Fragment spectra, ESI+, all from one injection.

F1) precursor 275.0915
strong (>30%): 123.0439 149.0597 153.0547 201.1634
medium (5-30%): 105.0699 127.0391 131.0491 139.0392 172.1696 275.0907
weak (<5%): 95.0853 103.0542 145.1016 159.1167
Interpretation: Fragments: 149.0597 C9H9O2+, 123.0439 C7H7O2+. Ion C15H15O5+, likely [M+H]+ of C15H14O5; structure open. Confidence 0.72. tR 188 s.
Possible structures for C15H14O5 [M+H]+ (probability): Luteoliflavan, Oc1cc(O)c2c(c1)OC(c1ccc(O)c(O)c1)CC2 0.18; 2-(3,5-dihydroxyphenyl)-3,4-dihydro-2H-chromene-5,7-diol, Oc1cc(O)cc(C2CCc3c(O)cc(O)cc3O2)c1 0.03; Oc1cc(O)c(CC=Cc2ccc(O)c(O)c2)c(O)c1 (in silico) 0.03; something else 0.76

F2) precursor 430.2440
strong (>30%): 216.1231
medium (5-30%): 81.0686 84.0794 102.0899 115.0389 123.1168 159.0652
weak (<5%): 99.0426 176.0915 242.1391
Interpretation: Fragments: 242.1391 C12H20NO4+, 216.1231 C10H18NO4+, 176.0915 C7H14NO4+, 159.0652 C7H11O4+, 123.1168 C9H15+, 115.0389 C5H7O3+. Likely COC(=O)CCC(=O)OCCN1C(C)(C)CC(OC(=O)CCC(=O)OC)CC1(C)C (C21H35NO8, [M+H]+). Class: Carboxylic acids and derivatives. Confidence 0.78. tR 189 s.
Possible structures for C21H35NO8 [M+H]+ (probability): COC(=O)CCC(=O)OCCN1C(C)(C)CC(OC(=O)CCC(=O)OC)CC1(C)C 0.78; something else 0.22

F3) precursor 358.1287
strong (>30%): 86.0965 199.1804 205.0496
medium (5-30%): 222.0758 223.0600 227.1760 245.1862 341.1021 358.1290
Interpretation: Precursor loses NH3 to 341.1021. Main product ions: 341.1021 C19H17O6+, 222.0758 C11H12NO4+, 205.0496 C11H9O4+, 86.0965 C5H12N+. Ion formula probably C19H20NO6+. Confidence 0.71. tR 189 s.
Possible structures for C19H19NO6 [M+H]+ (probability): O=C1CC(c2ccc(O)c(O)c2)Oc2cc(O)c(C3CCCN3)c(O)c21 (in silico) 0.15; something else 0.85

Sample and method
Source given for the study: environmental samples
MS platform: Q Exactive
Study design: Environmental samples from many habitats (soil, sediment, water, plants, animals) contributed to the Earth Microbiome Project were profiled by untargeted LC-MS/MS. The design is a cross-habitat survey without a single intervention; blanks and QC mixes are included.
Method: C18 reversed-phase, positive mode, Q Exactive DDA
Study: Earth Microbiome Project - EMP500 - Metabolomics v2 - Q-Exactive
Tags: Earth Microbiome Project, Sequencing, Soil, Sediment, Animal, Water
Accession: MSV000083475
